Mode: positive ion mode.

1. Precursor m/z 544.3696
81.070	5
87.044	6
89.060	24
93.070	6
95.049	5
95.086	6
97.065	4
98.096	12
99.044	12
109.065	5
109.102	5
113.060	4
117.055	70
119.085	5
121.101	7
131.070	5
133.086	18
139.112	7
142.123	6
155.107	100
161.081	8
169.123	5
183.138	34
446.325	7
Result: Ion formula probably C25H54NO11+. Estimated probability 0.52. Elutes at 424 s.
Annotated peaks: 81.070 C6H9+; 87.044 C4H7O2+; 89.060 C4H9O2+; 93.070 C7H9+; 95.049 C6H7O+; 95.086 C7H11+; 97.065 C6H9O+; 98.096 C6H12N+; 99.044 C5H7O2+; 109.065 C7H9O+; 109.102 C8H13+; 113.060 C6H9O2+; 117.055 C5H9O3+; 119.085 C9H11+; 121.101 C9H13+; 131.070 C6H11O3+; 133.086 C6H13O3+; 139.112 C9H15O+; 142.123 C8H16NO+; 155.107 C9H15O2+; 161.081 C7H13O4+; 169.123 C10H17O2+; 183.138 C11H19O2+

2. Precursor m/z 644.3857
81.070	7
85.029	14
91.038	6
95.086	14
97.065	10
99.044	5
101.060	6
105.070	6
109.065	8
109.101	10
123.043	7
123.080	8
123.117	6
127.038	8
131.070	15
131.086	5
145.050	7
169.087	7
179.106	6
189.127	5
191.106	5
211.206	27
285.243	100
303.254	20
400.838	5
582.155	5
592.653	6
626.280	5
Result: Ion formula probably C29H58NO14+. Elutes at 579 s.
Annotated peaks: 81.070 C6H9+; 85.029 C4H5O2+; 91.038 C3H7O3+; 95.086 C7H11+; 97.065 C6H9O+; 99.044 C5H7O2+; 101.060 C5H9O2+; 105.070 C8H9+; 109.065 C7H9O+; 109.101 C8H13+; 123.117 C9H15+; 127.038 C6H7O3+; 131.070 C6H11O3+; 131.086 C10H11+; 145.050 C6H9O4+; 169.087 C9H13O3+; 179.106 C11H15O2+; 189.127 C13H17O+; 191.106 C12H15O2+; 211.206 C14H27O+; 285.243 C17H33O3+; 303.254 C17H35O4+

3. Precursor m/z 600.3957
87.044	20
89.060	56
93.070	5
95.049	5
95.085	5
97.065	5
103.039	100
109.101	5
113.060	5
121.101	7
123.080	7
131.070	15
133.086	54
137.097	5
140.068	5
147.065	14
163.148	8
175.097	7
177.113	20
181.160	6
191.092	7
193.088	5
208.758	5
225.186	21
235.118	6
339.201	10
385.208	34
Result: Ion formula probably C28H58NO12+. Estimated probability 0.84. Elutes at 516 s.
Annotated peaks: 87.044 C4H7O2+; 89.060 C4H9O2+; 93.070 C7H9+; 95.049 C6H7O+; 95.085 C7H11+; 97.065 C6H9O+; 103.039 C4H7O3+; 109.101 C8H13+; 113.060 C6H9O2+; 121.101 C9H13+; 131.070 C6H11O3+; 133.086 C6H13O3+; 137.097 C9H13O+; 147.065 C6H11O4+; 163.148 C12H19+; 175.097 C8H15O4+; 177.113 C8H17O4+; 181.160 C12H21O+; 191.092 C8H15O5+; 225.186 C14H25O2+; 235.118 C10H19O6+; 339.201 C15H31O8+; 385.208 C16H33O10+

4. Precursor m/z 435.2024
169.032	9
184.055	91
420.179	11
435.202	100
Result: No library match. Formula: undetermined. Elutes at 585 s.

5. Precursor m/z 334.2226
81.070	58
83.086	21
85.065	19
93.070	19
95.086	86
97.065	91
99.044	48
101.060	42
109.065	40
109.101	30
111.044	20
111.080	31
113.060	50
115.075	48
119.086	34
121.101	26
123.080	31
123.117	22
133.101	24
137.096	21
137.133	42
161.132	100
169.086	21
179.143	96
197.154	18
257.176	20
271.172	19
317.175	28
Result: Ion formula probably C16H32NO6+. Estimated probability 0.59. Elutes at 585 s.
Annotated peaks: 81.070 C6H9+; 83.086 C6H11+; 85.065 C5H9O+; 93.070 C7H9+; 95.086 C7H11+; 97.065 C6H9O+; 99.044 C5H7O2+; 101.060 C5H9O2+; 109.065 C7H9O+; 109.101 C8H13+; 111.044 C6H7O2+; 111.080 C7H11O+; 113.060 C6H9O2+; 115.075 C6H11O2+; 119.086 C9H11+; 121.101 C9H13+; 123.117 C9H15+; 133.101 C10H13+; 137.096 C9H13O+ (C7H19NO5 lost); 137.133 C10H17+ (C6H15NO6 lost); 161.132 C12H17+ (C4H15NO6 lost); 169.086 C9H13O3+ (C7H19NO3 lost); 179.143 C12H19O+ (C4H13NO5 lost); 197.154 C12H21O2+ (C4H11NO4 lost)

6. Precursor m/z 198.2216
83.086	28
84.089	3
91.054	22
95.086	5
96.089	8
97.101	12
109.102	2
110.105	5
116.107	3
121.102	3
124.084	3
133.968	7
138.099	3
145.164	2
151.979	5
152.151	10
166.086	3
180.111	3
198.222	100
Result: The ion is C13H28N+. This ion alone may not settle the call. Elutes at 515 s.

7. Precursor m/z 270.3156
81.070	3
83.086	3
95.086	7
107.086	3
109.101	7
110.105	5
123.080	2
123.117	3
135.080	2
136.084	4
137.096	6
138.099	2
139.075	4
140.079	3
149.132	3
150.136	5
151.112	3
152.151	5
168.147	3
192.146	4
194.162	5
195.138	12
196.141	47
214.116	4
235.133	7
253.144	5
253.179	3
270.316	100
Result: Ion formula probably C18H40N+. The call may need more than this one scan. Elutes at 589 s.

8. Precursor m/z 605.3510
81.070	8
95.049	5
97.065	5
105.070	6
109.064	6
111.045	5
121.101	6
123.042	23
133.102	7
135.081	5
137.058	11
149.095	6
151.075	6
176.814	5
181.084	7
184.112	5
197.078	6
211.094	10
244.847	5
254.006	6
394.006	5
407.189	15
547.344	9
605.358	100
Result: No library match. Formula: undetermined. Low-mass fragments fit 135.081 C9H11O+, 133.102 C10H13+, 121.101 C9H13+, 109.064 C7H9O+, 105.070 C8H9+, 97.065 C6H9O+, 95.049 C6H7O+, 81.070 C6H9+. Elutes at 516 s.

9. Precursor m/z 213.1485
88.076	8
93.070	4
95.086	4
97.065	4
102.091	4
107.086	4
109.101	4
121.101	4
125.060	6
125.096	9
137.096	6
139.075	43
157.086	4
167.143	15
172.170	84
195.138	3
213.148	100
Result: C12H21O3+; most likely C12H20O3 as [M+H]+. No structure assigned. Elutes at 542 s.

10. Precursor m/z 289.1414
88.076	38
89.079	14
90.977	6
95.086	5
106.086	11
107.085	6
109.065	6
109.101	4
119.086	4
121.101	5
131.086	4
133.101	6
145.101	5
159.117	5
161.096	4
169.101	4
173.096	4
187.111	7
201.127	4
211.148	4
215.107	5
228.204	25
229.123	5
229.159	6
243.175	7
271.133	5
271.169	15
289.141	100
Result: Ion formula probably C15H22NaO4+. Elutes at 551 s.

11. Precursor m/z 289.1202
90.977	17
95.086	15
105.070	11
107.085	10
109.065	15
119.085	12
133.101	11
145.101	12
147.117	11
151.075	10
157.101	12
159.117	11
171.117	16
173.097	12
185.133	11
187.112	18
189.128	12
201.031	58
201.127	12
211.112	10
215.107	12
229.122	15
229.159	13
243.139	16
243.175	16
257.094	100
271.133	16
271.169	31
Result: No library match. Formula: undetermined. Losses from the precursor: CH4O to 257.094. Low-mass fragments fit 171.117 C13H15+, 159.117 C12H15+, 157.101 C12H13+, 151.075 C9H11O2+, 147.117 C11H15+, 145.101 C11H13+, 133.101 C10H13+, 119.085 C9H11+, 109.065 C7H9O+, 107.085 C8H11+, 105.070 C8H9+, 95.086 C7H11+. Elutes at 539 s.

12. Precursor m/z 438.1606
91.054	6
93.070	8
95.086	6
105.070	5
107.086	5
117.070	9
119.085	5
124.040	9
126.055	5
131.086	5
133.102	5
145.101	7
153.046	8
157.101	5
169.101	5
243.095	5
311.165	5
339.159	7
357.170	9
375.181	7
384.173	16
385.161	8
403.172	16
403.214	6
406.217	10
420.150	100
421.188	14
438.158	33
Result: C23H30Cl2NO3+; most likely C23H29Cl2NO3 as [M+H]+. No structure assigned. A better scan would help confirm this. Estimated probability 0.75. Elutes at 416 s.
Annotated peaks: 91.054 C7H7+; 93.070 C7H9+; 95.086 C7H11+; 105.070 C8H9+; 107.086 C8H11+; 117.070 C9H9+; 119.085 C9H11+; 124.040 C6H6NO2+; 126.055 C6H8NO2+; 131.086 C10H11+; 133.102 C10H13+; 145.101 C11H13+; 153.046 C9H10Cl+; 157.101 C12H13+; 169.101 C13H13+; 311.165 C20H23O3+ (C3H7Cl2N lost); 384.173 C23H27ClNO2+ (H3ClO lost); 420.150 C23H28Cl2NO2+ (H2O lost); 438.158 precursor

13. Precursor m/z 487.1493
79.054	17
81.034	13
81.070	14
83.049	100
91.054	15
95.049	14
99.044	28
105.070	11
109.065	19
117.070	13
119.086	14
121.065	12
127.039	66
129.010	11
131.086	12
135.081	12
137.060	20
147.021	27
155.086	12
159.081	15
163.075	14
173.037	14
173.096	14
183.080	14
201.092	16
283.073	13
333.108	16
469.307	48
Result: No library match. Formula: undetermined. Low-mass fragments fit 155.086 C12H11+, 135.081 C9H11O+, 131.086 C10H11+, 127.039 C6H7O3+, 121.065 C8H9O+, 119.086 C9H11+, 117.070 C9H9+, 109.065 C7H9O+, 105.070 C8H9+, 99.044 C5H7O2+, 95.049 C6H7O+, 91.054 C7H7+, 83.049 C5H7O+, 81.070 C6H9+, 81.034 C5H5O+, 79.054 C6H7+. Elutes at 425 s.

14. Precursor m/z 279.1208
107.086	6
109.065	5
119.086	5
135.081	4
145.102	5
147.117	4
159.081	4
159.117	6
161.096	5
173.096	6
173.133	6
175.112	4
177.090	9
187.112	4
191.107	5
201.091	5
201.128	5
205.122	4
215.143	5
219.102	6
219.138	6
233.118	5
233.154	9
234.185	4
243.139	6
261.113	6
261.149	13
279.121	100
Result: The ion is C13H20NaO5+. This ion alone may not settle the call. Estimated probability 0.97. Elutes at 416 s.
Annotated peaks: 107.086 C8H11+ (C5H9NaO5 lost); 109.065 C7H9O+ (C6H11NaO4 lost); 119.086 C9H11+ (C4H9NaO5 lost); 135.081 C9H11O+ (C4H9NaO4 lost); 145.102 C11H13+ (C2H7NaO5 lost); 147.117 C11H15+ (C2H5NaO5 lost); 159.081 C11H11O+ (C2H9NaO4 lost); 159.117 C12H15+ (CH5NaO5 lost); 161.096 C11H13O+ (C2H7NaO4 lost); 173.096 C12H13O+ (CH7NaO4 lost); 175.112 C12H15O+ (CH5NaO4 lost); 187.112 C13H15O+ (H5NaO4 lost); 191.107 C12H15O2+ (CH5NaO3 lost); 201.091 C13H13O2+ (H7NaO3 lost); 205.122 C13H17O2+ (H3NaO3 lost); 219.102 C13H15O3+ (H5NaO2 lost); 279.121 precursor

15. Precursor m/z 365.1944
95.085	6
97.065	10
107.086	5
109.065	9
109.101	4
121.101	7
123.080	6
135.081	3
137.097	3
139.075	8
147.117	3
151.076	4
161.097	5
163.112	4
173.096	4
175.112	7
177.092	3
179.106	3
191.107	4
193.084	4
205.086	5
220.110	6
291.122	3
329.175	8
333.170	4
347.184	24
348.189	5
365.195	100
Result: Ion formula probably C18H30NaO6+. This ion alone may not settle the call. Estimated probability 0.55. Elutes at 549 s.
Annotated peaks: 95.085 C7H11+; 97.065 C6H9O+; 107.086 C8H11+; 109.065 C7H9O+; 109.101 C8H13+; 121.101 C9H13+; 135.081 C9H11O+; 137.097 C9H13O+; 139.075 C8H11O2+; 147.117 C11H15+; 151.076 C9H11O2+; 161.097 C11H13O+; 163.112 C11H15O+; 173.096 C12H13O+ (C6H17NaO5 lost); 175.112 C12H15O+ (C6H15NaO5 lost); 177.092 C11H13O2+ (C7H17NaO4 lost); 179.106 C11H15O2+ (C7H15NaO4 lost); 191.107 C12H15O2+ (C6H15NaO4 lost); 193.084 C9H14NaO3+ (C9H16O3 lost); 347.184 C18H28NaO5+ (H2O lost); 365.195 precursor

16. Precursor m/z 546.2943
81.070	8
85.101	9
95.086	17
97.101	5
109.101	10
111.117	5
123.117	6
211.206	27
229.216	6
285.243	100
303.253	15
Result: A weak lead: SQMG 14:0, C23H44O11S, [M+NH4]+. Estimated probability 0.67. Elutes at 583 s.
Annotated peaks: 81.070 C6H9+; 85.101 C6H13+; 95.086 C7H11+; 97.101 C7H13+; 109.101 C8H13+; 111.117 C8H15+; 123.117 C9H15+; 211.206 C14H27O+; 229.216 C14H29O2+; 285.243 C17H33O3+; 303.253 C17H35O4+

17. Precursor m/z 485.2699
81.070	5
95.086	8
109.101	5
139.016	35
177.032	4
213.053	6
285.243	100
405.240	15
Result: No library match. Formula candidates: C22H46O7PS+, score 0.37. Low-mass fragments fit 109.101 C8H13+, 95.086 C7H11+. Elutes at 582 s.

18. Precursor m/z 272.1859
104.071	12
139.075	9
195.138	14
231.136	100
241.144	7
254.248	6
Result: Ion formula probably C14H26NO4+. This ion alone may not settle the call. Much of the strong signal is not assigned to this ion. Elutes at 545 s.

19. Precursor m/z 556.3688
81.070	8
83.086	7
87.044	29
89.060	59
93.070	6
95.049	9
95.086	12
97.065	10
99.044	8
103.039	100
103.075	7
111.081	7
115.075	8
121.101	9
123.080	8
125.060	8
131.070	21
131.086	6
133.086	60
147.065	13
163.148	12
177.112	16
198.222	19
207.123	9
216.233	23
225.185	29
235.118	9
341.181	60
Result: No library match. Formula candidates: C26H54NO11+, score 0.28. Low-mass fragments fit 163.148 C12H19+, 147.065 C6H11O4+, 133.086 C6H13O3+, 131.086 C10H11+, 131.070 C6H11O3+, 125.060 C7H9O2+, 121.101 C9H13+, 115.075 C6H11O2+, 111.081 C7H11O+, 103.075 C5H11O2+, 103.039 C4H7O3+, 99.044 C5H7O2+, 97.065 C6H9O+, 95.086 C7H11+, 95.049 C6H7O+, 93.070 C7H9+, 89.060 C4H9O2+, 87.044 C4H7O2+, 83.086 C6H11+, 81.070 C6H9+. Often a marker: 133.086 (polyethylene glycol unit), 89.060 (polyethylene glycol unit); isomers are possible. Elutes at 513 s.

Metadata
Source given for the study: environmental samples
Mass spectrometer: Q Exactive
Study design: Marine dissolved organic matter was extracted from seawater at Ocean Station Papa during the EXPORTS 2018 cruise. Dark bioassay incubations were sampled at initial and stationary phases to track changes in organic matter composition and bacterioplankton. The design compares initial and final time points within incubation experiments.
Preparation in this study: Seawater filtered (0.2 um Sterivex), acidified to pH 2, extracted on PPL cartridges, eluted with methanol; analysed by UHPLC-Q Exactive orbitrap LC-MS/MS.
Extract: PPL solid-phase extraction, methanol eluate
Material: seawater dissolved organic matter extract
Setting: dark incubation experiment
Time: initial
Dataset: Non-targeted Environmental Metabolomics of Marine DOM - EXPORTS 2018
